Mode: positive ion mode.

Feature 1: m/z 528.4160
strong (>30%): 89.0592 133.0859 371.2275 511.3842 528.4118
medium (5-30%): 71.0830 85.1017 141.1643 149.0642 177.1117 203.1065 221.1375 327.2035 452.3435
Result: [M+NH4]+ of C26H54O9; a weak lead is CCCCCCCCCCOCCOCCOCCOCCOCCOCCOCCOCCO or something close to it. Class: Organooxygen compounds. Estimated probability 0.58. RT 13.2 min.
Fragment ions: 528.4118 C26H58NO9+ (precursor); 511.3842 C26H55O9+ loss of NH3; 371.2275 C16H35O9+; 221.1375 C10H21O5+; 203.1065 C13H15O2+; 177.1117 C8H17O4+; 141.1643 C10H21+; 133.0859 C6H13O3+; 89.0592 C4H9O2+; 85.1017 C6H13+
Ranked candidates for C26H54O9 [M+NH4]+: CCCCCCCCCCOCCOCCOCCOCCOCCOCCOCCOCCO: 0.58; CC(C)CCCCCCCOCCOCCOCCOCCOCCOCCOCCOCCO: 0.04; none of these: 0.38

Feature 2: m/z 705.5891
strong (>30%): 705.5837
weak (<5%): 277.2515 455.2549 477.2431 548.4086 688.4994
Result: Tentative composition C42H82NaO4S+. This ion alone may not settle the call. RT 13.3 min.

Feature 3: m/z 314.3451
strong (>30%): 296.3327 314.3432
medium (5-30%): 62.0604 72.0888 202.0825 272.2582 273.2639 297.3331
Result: Tentative composition C20H44NO+. RT 13.4 min.

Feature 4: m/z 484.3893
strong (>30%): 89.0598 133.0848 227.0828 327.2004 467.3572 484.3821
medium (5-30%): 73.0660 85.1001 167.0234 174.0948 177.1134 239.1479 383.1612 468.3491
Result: Likely formula C24H50O8 ([M+NH4]+, ion C24H54NO8+). Class: Organooxygen compounds. This scan alone may not settle the call. Estimated probability 0.88. RT 13.5 min.
Fragment ions: 484.3821 C24H54NO8+ (precursor); 467.3572 C24H51O8+ loss of NH3; 327.2004 C14H31O8+; 239.1479 C10H23O6+; 133.0848 C6H13O3+; 89.0598 C4H9O2+; 85.1001 C6H13+
Ranked candidates for C24H50O8 [M+NH4]+: CCCCCCCCCCOCCOCCOCCOCCOCCOCCOCCO: 0.25; CCCCCC(CCC)COCCOCCOCCOCCOCCOCCOCCO: 0.04; CCCCCCCCC(C)OCCOCCOCCOCCOCCOCCOCCO (in silico): 0.04; none of these: 0.67

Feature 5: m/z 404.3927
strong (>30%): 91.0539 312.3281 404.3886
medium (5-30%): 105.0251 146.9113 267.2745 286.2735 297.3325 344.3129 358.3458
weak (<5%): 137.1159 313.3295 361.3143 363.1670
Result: Tentative composition C27H50NO+. This ion alone may not settle the call. RT 13.6 min.

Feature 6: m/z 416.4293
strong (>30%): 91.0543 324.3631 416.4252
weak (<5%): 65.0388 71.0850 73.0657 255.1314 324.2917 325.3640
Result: [M]+ of C29H54N; a weak lead is benzyl-icosyl-dimethylazanium, CCCCCCCCCCCCCCCCCCCC[N+](C)(C)Cc1ccccc1 or something close to it. Class: Benzene and substituted derivatives. Estimated probability 0.51. RT 13.6 min.
Fragment ions: 416.4252 C29H54N+ (precursor); 324.3631 C22H46N+ loss of C7H8; 91.0543 C7H7+; 71.0850 C5H11+; 65.0388 C5H5+
Ranked candidates: benzyl-icosyl-dimethylazanium, CCCCCCCCCCCCCCCCCCCC[N+](C)(C)Cc1ccccc1 as [M]+: 0.41; N-benzyldocosan-1-amine, CCCCCCCCCCCCCCCCCCCCCCNCc1ccccc1 as [M+H]+: 0.05; none of these: 0.54

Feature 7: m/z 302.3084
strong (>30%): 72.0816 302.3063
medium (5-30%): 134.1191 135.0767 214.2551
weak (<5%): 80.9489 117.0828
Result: The ion is C18H40NO2+. This scan alone may not settle the call. RT 13.6 min.

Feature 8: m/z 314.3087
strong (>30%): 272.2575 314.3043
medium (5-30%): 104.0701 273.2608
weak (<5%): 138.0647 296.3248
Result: Tentative composition C19H40NO2+. Estimated probability 0.79. RT 13.6 min.
Fragment ions: 314.3043 C19H40NO2+ (precursor); 272.2575 C16H34NO2+ loss of C3H6; 104.0701 C4H10NO2+

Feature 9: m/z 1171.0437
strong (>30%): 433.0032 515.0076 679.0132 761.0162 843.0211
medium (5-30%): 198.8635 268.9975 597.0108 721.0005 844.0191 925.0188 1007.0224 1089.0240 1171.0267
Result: Probably not a sample metabolite as such: salt cluster ion, C28H42O28Na15+. Estimated probability 0.93. RT 13.9 min.

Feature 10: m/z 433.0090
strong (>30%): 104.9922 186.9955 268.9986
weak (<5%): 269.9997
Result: Probably not a sample metabolite as such: salt cluster ion, C10H15O10Na6+. Estimated probability 0.83. RT 14.0 min.

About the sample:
Mass spectrometer: 6560 Q-TOF LC/MS
Study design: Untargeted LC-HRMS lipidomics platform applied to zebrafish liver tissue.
Run type: pooled QC
Study: Lipidomics of zebrafish liver tissues
Tags: lipidomics
Repository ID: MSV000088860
